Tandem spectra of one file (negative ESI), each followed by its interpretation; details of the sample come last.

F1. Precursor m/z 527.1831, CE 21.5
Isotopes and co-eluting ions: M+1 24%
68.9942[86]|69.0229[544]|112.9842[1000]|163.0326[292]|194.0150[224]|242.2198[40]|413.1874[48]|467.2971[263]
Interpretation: Tentative composition C25H30F3N2O5S-. This ion alone may not settle the call. tR 130 s.

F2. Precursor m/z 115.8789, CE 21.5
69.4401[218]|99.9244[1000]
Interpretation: Likely inorganic or metal-containing ion. A better scan would help confirm this. The spectrum may be mixed. tR 130 s.

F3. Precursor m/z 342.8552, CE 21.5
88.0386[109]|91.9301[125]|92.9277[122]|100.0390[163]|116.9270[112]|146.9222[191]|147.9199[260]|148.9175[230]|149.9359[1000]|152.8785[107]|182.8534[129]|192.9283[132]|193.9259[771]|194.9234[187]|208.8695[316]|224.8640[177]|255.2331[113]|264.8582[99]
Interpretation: Likely inorganic or metal-containing ion. tR 130 s.

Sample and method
Organism or sample type: Solanum lycopersicum
Acquired on: Thermo Q Exactive Plus Orbitrap
Material: roots
Method: C30 reversed phase, negative mode
Treatment: control (no waterlogging)
Strain: Moneymaker
Extract: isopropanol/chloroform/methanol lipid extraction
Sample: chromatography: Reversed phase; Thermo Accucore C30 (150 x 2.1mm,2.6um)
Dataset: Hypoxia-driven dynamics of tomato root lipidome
